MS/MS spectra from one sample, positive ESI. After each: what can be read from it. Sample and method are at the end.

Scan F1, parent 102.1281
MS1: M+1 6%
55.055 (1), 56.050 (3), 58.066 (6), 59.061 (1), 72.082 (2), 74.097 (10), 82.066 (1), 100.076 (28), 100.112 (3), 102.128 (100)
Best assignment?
Best ion formula, uncertain: C6H16N+. RT = 11.5 min Collision energy 30.

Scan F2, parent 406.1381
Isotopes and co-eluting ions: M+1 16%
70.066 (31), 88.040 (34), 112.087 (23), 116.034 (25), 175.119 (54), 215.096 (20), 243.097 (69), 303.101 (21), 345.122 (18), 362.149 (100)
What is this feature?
Mass differences fit CO2 to 362.149. Small ions: 116.034 C4H6NO3+, 112.087 C5H10N3+, 88.040 C3H6NO2+, 70.066 C4H8N+. Commonly read as 70.066 (proline immonium), though other structures fit. RT = 11.5 min Collision energy 30.

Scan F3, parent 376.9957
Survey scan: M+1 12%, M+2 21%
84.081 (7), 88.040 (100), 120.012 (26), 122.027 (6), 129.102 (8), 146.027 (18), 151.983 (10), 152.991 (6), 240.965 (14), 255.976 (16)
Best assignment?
Small ions: 129.102 C6H13N2O+, 88.040 C3H6NO2+, 84.081 C5H10N+. RT = 11.4 min Collision energy 30.

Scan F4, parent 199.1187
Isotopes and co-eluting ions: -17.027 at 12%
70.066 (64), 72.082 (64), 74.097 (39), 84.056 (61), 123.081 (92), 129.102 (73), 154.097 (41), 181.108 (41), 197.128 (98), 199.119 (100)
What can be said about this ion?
Ion C8H15N4O2+, likely [M+H]+ of C8H14N4O2; structure open. RT = 11.6 min Collision energy 30.
Ranked candidates for C8H14N4O2 [M+H]+: 2-amino-5-(1H-imidazol-2-ylamino)pentanoic acid, NC(CCCNc1ncc[nH]1)C(=O)O (0.43); 2-amino-5-(2-aminoimidazol-1-yl)pentanoic acid, Nc1nccn1CCCC(N)C(=O)O (0.07); other (0.50)
Annotated peaks: 70.066 C4H8N+; 72.082 C4H10N+; 74.097 C4H12N+; 84.056 C3H6N3+; 129.102 C6H13N2O+ (loss of C2H2N2O); 154.097 C7H12N3O+ (loss of CH3NO); 181.108 C8H13N4O+ (loss of H2O); 199.119 C8H15N4O2+ (precursor)

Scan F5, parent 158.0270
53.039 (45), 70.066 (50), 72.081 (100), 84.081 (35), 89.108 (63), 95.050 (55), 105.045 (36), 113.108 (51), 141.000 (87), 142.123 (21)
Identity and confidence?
Composition C6H8NO2S+; not identified further. Some main peaks are unassigned, so the spectrum may be mixed. The spectrum may be mixed. RT = 11.7 min Collision energy 30.

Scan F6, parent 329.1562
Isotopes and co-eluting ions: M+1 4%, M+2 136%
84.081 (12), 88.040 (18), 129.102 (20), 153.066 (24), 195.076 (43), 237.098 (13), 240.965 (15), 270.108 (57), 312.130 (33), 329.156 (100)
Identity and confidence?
Mass differences fit NH3 to 312.130. Small ions: 129.102 C6H13N2O+, 88.040 C3H6NO2+, 84.081 C5H10N+. Commonly read as 84.081 (lysine or pipecolate immonium), though other structures fit. RT = 11.6 min Collision energy 30.

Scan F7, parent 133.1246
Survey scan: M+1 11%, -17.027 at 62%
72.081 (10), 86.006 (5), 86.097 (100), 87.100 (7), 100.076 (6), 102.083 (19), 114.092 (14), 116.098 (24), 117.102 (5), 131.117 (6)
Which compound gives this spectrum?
Composition C6H15N2O+; not identified further. What was isolated is the M+2 isotope of that ion. RT = 11.5 min Collision energy 30.

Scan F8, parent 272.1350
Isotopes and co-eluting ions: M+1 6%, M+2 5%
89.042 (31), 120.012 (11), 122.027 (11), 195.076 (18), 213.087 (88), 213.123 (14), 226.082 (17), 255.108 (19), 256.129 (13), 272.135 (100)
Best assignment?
Ion C10H18N5O4+, likely [M+H]+ of C10H17N5O4; structure open. RT = 11.4 min Collision energy 30.
Ranked candidates for C10H17N5O4 [M+H]+: cyclo(L-arginyl-aspartyl), N=C(N)NCCCC1NC(=O)C(CC(=O)O)NC1=O (0.12); other (0.88)
Annotated peaks: 195.076 C9H11N2O3+ (loss of CH7N3O); 213.087 C9H13N2O4+ (loss of CH5N3); 226.082 C9H12N3O4+ (loss of CH6N2); 255.108 C10H15N4O4+ (loss of NH3); 272.135 C10H18N5O4+ (precursor)

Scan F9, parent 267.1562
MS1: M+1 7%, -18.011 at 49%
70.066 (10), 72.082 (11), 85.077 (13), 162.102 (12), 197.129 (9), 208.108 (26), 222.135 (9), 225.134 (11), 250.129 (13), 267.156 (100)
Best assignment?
Formula candidates: C11H19N6O2+ (85% of fragment height). If right, neutral C11H18N6O2, [M+H]+. Assuming C11H19N6O2+: assigned ions: 250.129 C11H16N5O2+, 225.134 C10H17N4O2+, 222.135 C10H16N5O+, 208.108 C10H14N3O2+, 162.102 C9H12N3+, 85.077 C4H9N2+, 72.082 C4H10N+, 70.066 C4H8N+. Mass differences fit NH3 to 250.129, CH3NO to 222.135. RT = 11.4 min Collision energy 30.

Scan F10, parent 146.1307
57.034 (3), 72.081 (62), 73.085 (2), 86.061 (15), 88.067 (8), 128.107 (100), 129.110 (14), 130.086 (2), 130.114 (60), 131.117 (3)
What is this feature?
Small ions: 86.061 C4H8NO+, 72.081 C4H10N+. The spectrum may be mixed. RT = 11.6 min Collision energy 30.

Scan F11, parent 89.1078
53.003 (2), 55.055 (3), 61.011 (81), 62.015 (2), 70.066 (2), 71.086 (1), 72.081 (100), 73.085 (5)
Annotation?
Mass differences fit NH3 to 72.081. Small ions: 72.081 C4H10N+. The spectrum may be mixed. RT = 11.5 min Collision energy 30.

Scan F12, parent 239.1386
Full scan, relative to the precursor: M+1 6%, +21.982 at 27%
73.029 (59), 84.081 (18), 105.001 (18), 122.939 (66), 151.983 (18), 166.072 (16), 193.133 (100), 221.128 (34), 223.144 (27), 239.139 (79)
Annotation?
Best ion formula, uncertain: C12H19N2O3+. RT = 11.6 min Collision energy 30.
Annotated peaks: 73.029 C3H5O2+; 84.081 C5H10N+; 193.133 C11H17N2O+ (loss of CH2O2); 221.128 C12H17N2O2+ (loss of H2O); 239.139 C12H19N2O3+ (precursor)

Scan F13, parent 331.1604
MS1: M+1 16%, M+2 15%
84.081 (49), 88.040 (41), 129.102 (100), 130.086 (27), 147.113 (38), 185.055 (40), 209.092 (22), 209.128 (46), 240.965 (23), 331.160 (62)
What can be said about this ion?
Ion C13H23N4O6+, likely [M+H]+ of C13H22N4O6; structure open. RT = 11.6 min Collision energy 30.
Annotated peaks: 84.081 C5H10N+; 88.040 C3H6NO2+; 129.102 C6H13N2O+; 130.086 C6H12NO2+; 147.113 C6H15N2O2+; 185.055 C7H9N2O4+; 209.092 C10H13N2O3+; 209.128 C11H17N2O2+

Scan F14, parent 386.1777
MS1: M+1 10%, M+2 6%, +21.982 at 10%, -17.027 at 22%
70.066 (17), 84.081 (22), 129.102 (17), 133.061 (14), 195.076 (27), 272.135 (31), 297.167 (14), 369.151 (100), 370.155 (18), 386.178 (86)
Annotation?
Formula candidates: C14H24N7O6+ (87% of fragment height); C13H28N3O10+ (81% of fragment height). Mass differences fit NH3 to 369.151. Small ions: 129.102 C6H13N2O+, 84.081 C5H10N+, 70.066 C4H8N+. Commonly read as 84.081 (lysine or pipecolate immonium), 70.066 (proline immonium), though other structures fit. RT = 11.4 min Collision energy 30.

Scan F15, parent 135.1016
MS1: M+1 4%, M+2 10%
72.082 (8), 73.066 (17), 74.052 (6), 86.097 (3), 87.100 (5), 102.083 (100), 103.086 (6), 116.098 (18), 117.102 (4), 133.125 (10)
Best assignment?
Ion C6H15O3+, likely [M+H]+ of C6H14O3; structure open. Some main peaks are unassigned, so the spectrum may be mixed. RT = 11.7 min Collision energy 30.

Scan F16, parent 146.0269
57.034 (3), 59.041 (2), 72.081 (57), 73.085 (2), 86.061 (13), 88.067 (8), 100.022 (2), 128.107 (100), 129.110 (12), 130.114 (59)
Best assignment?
Best ion formula, uncertain: C5H8NO2S+. The call may need more than this one scan. Some main peaks are unassigned, so the spectrum may be mixed. The spectrum may be mixed. RT = 11.5 min Collision energy 30.

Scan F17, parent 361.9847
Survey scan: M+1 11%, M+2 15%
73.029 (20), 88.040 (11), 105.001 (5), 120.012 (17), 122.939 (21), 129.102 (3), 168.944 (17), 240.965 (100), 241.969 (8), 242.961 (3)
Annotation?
Small ions: 88.040 C3H6NO2+, 73.029 C3H5O2+. RT = 11.6 min Collision energy 30.

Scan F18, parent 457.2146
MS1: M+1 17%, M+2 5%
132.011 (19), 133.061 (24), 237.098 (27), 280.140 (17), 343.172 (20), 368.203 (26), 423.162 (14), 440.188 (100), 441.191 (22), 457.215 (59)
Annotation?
Formula candidates: C16H33N4O11+ (80% of fragment height). Mass differences fit NH3 to 440.188. RT = 11.5 min Collision energy 30.

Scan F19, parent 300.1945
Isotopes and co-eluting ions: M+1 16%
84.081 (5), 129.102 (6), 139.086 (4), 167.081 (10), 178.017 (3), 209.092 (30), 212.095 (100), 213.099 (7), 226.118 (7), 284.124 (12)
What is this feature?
Unassigned. RT = 11.5 min Collision energy 30.

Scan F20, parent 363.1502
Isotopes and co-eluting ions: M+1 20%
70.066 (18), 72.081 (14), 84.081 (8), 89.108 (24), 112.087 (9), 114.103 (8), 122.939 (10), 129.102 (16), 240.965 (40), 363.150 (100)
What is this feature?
Small ions: 129.102 C6H13N2O+, 114.103 C5H12N3+, 112.087 C5H10N3+, 89.108 C4H13N2+, 84.081 C5H10N+, 72.081 C4H10N+, 70.066 C4H8N+. Commonly read as 84.081 (lysine or pipecolate immonium), 70.066 (proline immonium), though other structures fit. RT = 11.8 min Collision energy 30.

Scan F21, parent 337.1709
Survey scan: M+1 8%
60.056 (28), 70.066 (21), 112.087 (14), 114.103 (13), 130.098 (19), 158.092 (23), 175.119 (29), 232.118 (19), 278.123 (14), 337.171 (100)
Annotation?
Ion C12H25N4O7+, likely [M+H]+ of C12H24N4O7; structure open. Likely class: Carboxylic acids and derivatives. RT = 11.5 min Collision energy 30.
Ranked candidates for C12H24N4O7 [M+H]+: N2-Fructopyranosylarginine, N=C(N)NCCCC(NCC1(O)OCC(O)C(O)C1O)C(=O)O (0.19); NC(N)=NCCCC(NCC(=O)C(O)C(O)C(O)CO)C(=O)O (0.16); NC(N)=NCCCC(N)C(=O)OCC1OC(O)C(O)C(O)C1O (0.06); NC(N)=NCCCC(NC1OC(CO)C(O)C(O)C1O)C(=O)O (0.03); other (0.56)
Annotated peaks: 70.066 C4H8N+; 112.087 C5H10N3+; 114.103 C5H12N3+; 130.098 C5H12N3O+; 158.092 C6H12N3O2+; 175.119 C6H15N4O2+; 232.118 C10H18NO5+; 278.123 C11H20NO7+ (loss of CH5N3); 337.171 C12H25N4O7+ (precursor)

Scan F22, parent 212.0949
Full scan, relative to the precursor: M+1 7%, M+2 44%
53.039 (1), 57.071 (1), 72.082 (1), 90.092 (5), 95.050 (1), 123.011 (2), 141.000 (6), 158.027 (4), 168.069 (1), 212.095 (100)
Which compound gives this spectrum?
Best ion formula, uncertain: C7H18NO4S+. RT = 11.4 min Collision energy 30.
Ranked candidates for C7H17NO4S [M+H]+: C[N+](C)(CCO)CCCS(=O)(=O)[O-] (0.29); CCN(CCO)CCCS(=O)(=O)O (in silico) (0.03); other (0.68)
Annotated peaks: 53.039 C4H5+; 57.071 C4H9+; 72.082 C4H10N+; 90.092 C4H12NO+; 95.050 C6H7O+; 123.011 C3H7O3S+ (loss of C4H11NO); 168.069 C5H14NO3S+ (loss of C2H4O); 212.095 C7H18NO4S+ (precursor)

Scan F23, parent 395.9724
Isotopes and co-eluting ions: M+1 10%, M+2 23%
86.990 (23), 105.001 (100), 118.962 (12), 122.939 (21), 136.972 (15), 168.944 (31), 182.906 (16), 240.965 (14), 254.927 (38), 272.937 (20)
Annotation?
Reads as inorganic or metal-containing ion. RT = 11.6 min Collision energy 30.

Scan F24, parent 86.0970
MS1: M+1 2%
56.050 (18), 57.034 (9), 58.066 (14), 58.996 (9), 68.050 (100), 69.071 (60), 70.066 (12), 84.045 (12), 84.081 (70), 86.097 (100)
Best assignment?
Ion C5H12N+, likely [M+H]+ of C5H11N; structure open. RT = 11.6 min Collision energy 30.

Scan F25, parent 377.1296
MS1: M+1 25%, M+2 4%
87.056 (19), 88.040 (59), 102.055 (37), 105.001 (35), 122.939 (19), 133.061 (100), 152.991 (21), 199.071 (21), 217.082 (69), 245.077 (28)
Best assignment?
[M+H]+ of C13H20N4O9; a weak lead is Asp-Glu-Asn, NC(=O)CC(NC(=O)C(CCC(=O)O)NC(=O)C(N)CC(=O)O)C(=O)O or something close to it. RT = 11.7 min Collision energy 30.
Ranked candidates for C13H20N4O9 [M+H]+: Asp-Glu-Asn, NC(=O)CC(NC(=O)C(CCC(=O)O)NC(=O)C(N)CC(=O)O)C(=O)O (0.26); other (0.74)
Annotated peaks: 87.056 C3H7N2O+; 88.040 C3H6NO2+; 102.055 C4H8NO2+; 133.061 C4H9N2O3+; 199.071 C8H11N2O4+; 217.082 C8H13N2O5+; 245.077 C9H13N2O6+

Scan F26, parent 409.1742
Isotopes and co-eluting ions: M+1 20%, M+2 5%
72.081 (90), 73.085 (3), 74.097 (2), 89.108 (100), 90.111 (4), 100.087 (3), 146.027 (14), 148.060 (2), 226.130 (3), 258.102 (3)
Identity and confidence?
Small ions: 89.108 C4H13N2+, 72.081 C4H10N+. RT = 11.7 min Collision energy 30.

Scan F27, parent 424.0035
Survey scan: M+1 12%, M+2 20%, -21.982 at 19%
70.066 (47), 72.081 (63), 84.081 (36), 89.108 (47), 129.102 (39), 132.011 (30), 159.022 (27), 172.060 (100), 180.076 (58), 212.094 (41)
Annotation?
Small ions: 129.102 C6H13N2O+, 89.108 C4H13N2+, 84.081 C5H10N+, 72.081 C4H10N+, 70.066 C4H8N+. Commonly read as 84.081 (lysine or pipecolate immonium), 70.066 (proline immonium), though other structures fit. RT = 11.4 min Collision energy 30.

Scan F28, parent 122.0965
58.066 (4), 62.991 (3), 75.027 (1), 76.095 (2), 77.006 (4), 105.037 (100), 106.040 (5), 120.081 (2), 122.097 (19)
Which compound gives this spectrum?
Best ion formula, uncertain: C8H12N+. Another ion of the same compound would help confirm this. Some main peaks are unassigned, so the spectrum may be mixed. The spectrum may be mixed. RT = 11.4 min Collision energy 30.

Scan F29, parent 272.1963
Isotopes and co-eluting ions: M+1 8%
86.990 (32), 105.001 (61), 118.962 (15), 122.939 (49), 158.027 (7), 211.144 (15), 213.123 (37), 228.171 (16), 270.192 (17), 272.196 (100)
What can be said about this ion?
Mass differences fit C3H9N to 213.123. RT = 11.7 min Collision energy 30.

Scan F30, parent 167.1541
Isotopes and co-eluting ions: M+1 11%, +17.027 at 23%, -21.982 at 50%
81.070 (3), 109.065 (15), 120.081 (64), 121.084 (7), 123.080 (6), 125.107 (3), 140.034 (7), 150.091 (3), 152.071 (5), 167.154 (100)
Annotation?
Best ion formula, uncertain: C10H19N2+. Another ion of the same compound would help confirm this. RT = 11.6 min Collision energy 30.

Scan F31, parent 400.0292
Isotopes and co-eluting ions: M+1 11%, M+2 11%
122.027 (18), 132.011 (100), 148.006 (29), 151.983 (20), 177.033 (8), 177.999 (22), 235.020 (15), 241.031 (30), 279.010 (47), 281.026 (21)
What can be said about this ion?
Ion C11H18N3O7S3+, likely [M+H]+ of C11H17N3O7S3; structure open. RT = 11.6 min Collision energy 30.
Ranked candidates for C11H17N3O7S3 [M+H]+: NC(CSSCC(NC(=O)C1CSC(C(=O)O)N1)C(=O)O)C(=O)O (in silico) (0.13); NC(CSSCC(NC(=O)C1NC(C(=O)O)CS1)C(=O)O)C(=O)O (in silico) (0.03); other (0.84)
Annotated peaks: 122.027 C3H8NO2S+; 132.011 C4H6NO2S+; 148.006 C4H6NO3S+; 177.033 C5H9N2O3S+; 235.020 C7H11N2O3S2+; 241.031 C6H13N2O4S2+; 279.010 C8H11N2O5S2+; 281.026 C8H13N2O5S2+

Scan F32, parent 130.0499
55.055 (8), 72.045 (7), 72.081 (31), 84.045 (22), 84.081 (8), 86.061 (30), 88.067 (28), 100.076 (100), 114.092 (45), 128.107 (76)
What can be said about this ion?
Best ion formula, uncertain: C5H8NO3+. May be an in-source fragment. Some main peaks are unassigned, so the spectrum may be mixed. The spectrum may be mixed. RT = 11.6 min Collision energy 30.

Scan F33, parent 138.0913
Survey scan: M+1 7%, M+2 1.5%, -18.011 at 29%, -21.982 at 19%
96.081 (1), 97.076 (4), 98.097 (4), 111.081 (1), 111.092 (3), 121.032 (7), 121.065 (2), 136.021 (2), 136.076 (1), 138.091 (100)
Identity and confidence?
Composition C8H12NO+; not identified further. RT = 11.5 min Collision energy 30.

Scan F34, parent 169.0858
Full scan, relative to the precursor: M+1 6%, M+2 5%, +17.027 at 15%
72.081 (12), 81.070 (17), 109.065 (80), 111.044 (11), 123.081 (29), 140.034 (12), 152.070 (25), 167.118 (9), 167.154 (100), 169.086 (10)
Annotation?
Ion C9H13O3+, likely [M+H]+ of C9H12O3; structure open. RT = 11.6 min Collision energy 30.

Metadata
Organism: Mus musculus gut microbiota
Instrument: Thermo Q Exactive Orbitrap
Method: HILIC positive mode
Material: culture medium of fecal microbiota
Dose: 4 g/L
Treatment: 13C-cellulose
Time: 24 h
Sample: matrix: Media
Data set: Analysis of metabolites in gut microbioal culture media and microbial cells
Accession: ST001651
